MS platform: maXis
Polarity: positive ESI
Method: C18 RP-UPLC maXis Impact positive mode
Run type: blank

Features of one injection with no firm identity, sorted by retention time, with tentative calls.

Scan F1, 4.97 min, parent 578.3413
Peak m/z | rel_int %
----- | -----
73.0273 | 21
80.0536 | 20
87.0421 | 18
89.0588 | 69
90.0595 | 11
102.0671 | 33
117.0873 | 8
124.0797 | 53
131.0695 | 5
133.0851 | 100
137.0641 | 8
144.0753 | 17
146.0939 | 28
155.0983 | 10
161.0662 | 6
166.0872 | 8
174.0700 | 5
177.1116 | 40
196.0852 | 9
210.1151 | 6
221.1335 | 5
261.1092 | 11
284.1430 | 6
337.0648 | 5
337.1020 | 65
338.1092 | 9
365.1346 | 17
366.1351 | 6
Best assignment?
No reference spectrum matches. No confident formula. Fragments with one fitting formula: 144.0753 C5H10N3O2+, 89.0588 C4H9O2+, 73.0273 C3H5O2+.

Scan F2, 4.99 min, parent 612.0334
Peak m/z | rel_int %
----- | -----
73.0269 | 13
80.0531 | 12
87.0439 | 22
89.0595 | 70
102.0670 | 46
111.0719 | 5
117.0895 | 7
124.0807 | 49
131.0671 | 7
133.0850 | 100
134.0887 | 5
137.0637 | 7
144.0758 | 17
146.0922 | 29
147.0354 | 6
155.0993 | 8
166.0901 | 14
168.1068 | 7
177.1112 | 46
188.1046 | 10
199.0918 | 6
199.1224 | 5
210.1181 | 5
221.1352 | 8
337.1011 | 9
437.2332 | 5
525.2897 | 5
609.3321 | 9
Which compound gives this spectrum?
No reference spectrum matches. No confident formula. Fragments with one fitting formula: 89.0595 C4H9O2+, 87.0439 C4H7O2+, 73.0269 C3H5O2+.

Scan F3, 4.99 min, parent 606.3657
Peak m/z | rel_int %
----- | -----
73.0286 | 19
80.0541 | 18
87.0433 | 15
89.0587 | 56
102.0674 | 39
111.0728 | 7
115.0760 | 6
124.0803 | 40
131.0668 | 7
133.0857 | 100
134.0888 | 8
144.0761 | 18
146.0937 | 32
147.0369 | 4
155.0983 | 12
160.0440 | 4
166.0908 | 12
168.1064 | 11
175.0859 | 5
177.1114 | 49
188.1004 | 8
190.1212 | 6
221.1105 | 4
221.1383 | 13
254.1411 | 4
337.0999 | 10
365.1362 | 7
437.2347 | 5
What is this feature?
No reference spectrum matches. No confident formula. Fragments with one fitting formula: 89.0587 C4H9O2+, 87.0433 C4H7O2+, 73.0286 C3H5O2+.

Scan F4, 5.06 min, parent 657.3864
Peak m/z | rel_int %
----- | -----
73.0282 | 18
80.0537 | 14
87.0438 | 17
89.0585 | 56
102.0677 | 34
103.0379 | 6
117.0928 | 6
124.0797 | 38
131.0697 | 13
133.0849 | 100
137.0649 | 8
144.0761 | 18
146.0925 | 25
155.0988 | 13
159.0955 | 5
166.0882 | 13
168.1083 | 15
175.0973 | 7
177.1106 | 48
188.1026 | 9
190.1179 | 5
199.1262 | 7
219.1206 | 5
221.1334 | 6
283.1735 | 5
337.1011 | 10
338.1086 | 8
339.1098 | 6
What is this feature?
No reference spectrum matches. No confident formula. Fragments with one fitting formula: 117.0928 C6H13O2+, 103.0379 C4H7O3+, 89.0585 C4H9O2+, 87.0438 C4H7O2+, 73.0282 C3H5O2+.

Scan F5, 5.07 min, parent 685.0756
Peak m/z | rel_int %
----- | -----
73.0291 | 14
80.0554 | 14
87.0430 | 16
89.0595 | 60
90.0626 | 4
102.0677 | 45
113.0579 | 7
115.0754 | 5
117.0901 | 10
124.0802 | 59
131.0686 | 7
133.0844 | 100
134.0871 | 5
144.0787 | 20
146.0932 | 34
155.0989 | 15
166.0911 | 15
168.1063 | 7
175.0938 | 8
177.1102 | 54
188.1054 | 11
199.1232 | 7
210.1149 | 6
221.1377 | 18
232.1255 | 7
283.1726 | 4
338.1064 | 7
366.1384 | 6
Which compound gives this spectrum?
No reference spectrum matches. No confident formula. Fragments with one fitting formula: 89.0595 C4H9O2+, 87.0430 C4H7O2+, 73.0291 C3H5O2+.

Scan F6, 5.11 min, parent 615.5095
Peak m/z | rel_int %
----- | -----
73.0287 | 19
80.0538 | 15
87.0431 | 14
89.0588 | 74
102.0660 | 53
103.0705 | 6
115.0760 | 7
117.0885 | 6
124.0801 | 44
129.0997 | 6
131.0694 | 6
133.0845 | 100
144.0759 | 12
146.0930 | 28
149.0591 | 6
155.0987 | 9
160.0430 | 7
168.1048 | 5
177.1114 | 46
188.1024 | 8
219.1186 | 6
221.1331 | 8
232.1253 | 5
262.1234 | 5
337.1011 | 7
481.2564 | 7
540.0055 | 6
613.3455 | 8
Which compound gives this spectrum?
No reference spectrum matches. No confident formula. Fragments with one fitting formula: 89.0588 C4H9O2+, 87.0431 C4H7O2+, 73.0287 C3H5O2+.

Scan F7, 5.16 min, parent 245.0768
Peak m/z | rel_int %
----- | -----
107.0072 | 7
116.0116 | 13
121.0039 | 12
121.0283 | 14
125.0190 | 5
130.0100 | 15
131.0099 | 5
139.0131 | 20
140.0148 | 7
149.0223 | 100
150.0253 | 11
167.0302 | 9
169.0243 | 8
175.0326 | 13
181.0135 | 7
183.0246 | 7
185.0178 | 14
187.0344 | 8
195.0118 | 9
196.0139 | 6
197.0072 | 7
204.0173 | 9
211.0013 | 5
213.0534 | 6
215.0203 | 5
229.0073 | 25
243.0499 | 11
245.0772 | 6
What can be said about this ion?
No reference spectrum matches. Formula candidates: C9H13N2O6+ (55% of fragment height).

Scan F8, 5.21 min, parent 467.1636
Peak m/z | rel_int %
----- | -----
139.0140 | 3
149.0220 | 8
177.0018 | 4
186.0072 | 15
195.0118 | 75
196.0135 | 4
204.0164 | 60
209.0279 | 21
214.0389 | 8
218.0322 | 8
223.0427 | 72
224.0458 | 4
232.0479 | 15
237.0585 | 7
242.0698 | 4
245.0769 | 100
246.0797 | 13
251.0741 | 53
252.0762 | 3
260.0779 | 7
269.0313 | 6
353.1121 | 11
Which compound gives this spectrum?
Likely metal adduct ion. (p = 0.59)

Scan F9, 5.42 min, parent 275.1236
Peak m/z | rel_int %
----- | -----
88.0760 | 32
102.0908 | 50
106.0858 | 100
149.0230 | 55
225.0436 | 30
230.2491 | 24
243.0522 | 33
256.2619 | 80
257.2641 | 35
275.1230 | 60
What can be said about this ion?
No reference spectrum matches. No confident formula. Fragments with one fitting formula: 106.0858 C4H12NO2+, 88.0760 C4H10NO+.

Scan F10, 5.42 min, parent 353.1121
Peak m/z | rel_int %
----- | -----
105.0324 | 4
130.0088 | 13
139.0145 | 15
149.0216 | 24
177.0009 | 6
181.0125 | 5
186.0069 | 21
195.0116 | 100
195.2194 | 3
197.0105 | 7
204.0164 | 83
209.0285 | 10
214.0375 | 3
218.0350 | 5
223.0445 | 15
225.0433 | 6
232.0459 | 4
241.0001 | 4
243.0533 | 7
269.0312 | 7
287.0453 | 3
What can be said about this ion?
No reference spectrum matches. Formula candidates: C11H21N4O7S+ (97% of fragment height). If right, neutral C11H20N4O7S, [M+H]+. Assuming C11H21N4O7S+: fragments: 218.0350 C4H12NO7S+, 195.0116 C9H7O3S+, 186.0069 C3H8NO6S+, 181.0125 C8H5O5+, 177.0009 C9H5O2S+, 139.0145 C5H3N2O3+.

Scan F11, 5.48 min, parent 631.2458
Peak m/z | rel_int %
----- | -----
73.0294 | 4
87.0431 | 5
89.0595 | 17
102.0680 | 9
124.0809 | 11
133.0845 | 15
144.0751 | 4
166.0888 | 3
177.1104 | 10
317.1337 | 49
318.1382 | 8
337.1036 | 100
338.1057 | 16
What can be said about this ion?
Ion formula probably C36H36N2NaO7+. Another ion of the same compound would help confirm this. (p = 0.50).
Peak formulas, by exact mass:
87.0431 C4H7O2+

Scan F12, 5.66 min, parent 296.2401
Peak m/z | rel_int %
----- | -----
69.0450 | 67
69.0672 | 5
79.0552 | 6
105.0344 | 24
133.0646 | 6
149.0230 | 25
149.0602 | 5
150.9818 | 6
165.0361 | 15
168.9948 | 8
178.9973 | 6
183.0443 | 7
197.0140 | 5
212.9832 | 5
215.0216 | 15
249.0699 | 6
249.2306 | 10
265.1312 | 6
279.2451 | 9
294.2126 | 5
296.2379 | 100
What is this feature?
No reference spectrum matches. No confident formula. Fragments with one fitting formula: 79.0552 C6H7+, 69.0450 C3H5N2+.

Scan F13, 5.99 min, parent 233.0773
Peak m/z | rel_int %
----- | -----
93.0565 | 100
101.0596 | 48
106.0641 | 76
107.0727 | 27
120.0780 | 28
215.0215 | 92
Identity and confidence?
[M+Na]+ of C11H14O4; best candidate, uncertain: 2-(2-Hydroxyethoxy)ethyl benzoate, O=C(OCCOCCO)c1ccccc1. Another ion of the same compound would help confirm this. (p = 0.52).
Peak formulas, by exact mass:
101.0596 C5H9O2+
93.0565 C3H9O3+

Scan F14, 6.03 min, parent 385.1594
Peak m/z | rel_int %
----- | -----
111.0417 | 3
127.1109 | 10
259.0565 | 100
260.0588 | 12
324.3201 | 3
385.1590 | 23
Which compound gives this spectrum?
Ion C20H26NaO6+, likely [M+Na]+ of C20H26O6; structure open. (p = 0.73).
Peak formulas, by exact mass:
385.1590 C20H26NaO6+ precursor
259.0565 C12H12NaO5+
127.1109 C8H15O+

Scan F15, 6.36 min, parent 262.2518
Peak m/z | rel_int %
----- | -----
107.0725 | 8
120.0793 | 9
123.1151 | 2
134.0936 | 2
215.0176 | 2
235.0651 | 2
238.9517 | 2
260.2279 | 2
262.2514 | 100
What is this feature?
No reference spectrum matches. Formula candidates: C18H32N+ (42% of fragment height).

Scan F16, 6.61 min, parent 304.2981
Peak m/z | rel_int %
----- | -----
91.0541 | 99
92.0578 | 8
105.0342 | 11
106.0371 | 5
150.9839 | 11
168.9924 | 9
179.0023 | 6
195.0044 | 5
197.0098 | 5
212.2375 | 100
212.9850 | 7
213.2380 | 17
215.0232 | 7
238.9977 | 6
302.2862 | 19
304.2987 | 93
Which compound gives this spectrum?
[M]+ of C21H38N; probably Benzododecinium, CCCCCCCCCCCC[N+](C)(C)Cc1ccccc1 or a near isomer. Likely class: Benzene and substituted derivatives. A better scan would help confirm this. (p = 0.90).
Structure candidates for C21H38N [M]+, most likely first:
Benzododecinium, CCCCCCCCCCCC[N+](C)(C)Cc1ccccc1 (0.90)
none of these (0.10)
Peak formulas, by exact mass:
304.2987 C21H38N+ precursor
212.2375 C14H30N+
91.0541 C7H7+

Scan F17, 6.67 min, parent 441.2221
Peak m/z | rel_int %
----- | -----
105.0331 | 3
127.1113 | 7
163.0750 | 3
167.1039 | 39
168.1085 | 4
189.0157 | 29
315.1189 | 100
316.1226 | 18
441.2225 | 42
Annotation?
Ion C24H34NaO6+, likely [M+Na]+ of C24H34O6; structure open. (p = 0.77).
Structure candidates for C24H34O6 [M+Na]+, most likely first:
bis(2-ethyl-5-oxohexyl) benzene-1,2-dicarboxylate, CCC(CCC(C)=O)COC(=O)c1ccccc1C(=O)OCC(CC)CCC(C)=O (0.46)
dioctanoyl benzene-1,2-dicarboxylate, CCCCCCCC(=O)OC(=O)c1ccccc1C(=O)OC(=O)CCCCCCC (0.05)
bis(2-ethylhexanoyl) benzene-1,2-dicarboxylate, CCCCC(CC)C(=O)OC(=O)c1ccccc1C(=O)OC(=O)C(CC)CCCC (0.04)
none of these (0.45)
Peak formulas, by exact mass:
441.2225 C24H34NaO6+ precursor
315.1189 C16H20NaO5+
189.0157 C8H6NaO4+
167.1039 C8H16NaO2+
127.1113 C8H15O+

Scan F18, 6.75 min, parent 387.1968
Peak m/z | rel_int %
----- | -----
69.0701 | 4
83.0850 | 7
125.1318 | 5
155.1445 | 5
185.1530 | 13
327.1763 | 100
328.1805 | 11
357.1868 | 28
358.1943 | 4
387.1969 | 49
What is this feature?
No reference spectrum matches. Formula candidates: C26H27O3+ (87% of fragment height). Assuming C26H27O3+: fragment formulas: 357.1868 C25H25O2+, 327.1763 C24H23O+, 155.1445 C10H19O+, 125.1318 C9H17+, 83.0850 C6H11+. Precursor loses CH2O to 357.1868, C2H4O2 to 327.1763.

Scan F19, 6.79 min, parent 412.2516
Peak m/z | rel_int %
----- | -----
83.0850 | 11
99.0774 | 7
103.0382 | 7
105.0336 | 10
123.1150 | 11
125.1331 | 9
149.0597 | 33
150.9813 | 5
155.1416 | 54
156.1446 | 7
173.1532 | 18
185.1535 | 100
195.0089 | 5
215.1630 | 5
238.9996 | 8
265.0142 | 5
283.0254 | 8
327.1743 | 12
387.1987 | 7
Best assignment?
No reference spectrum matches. Formula candidates: C25H34NO4+ (69% of fragment height). Fragments with one fitting formula: 125.1331 C9H17+, 103.0382 C4H7O3+, 83.0850 C6H11+.
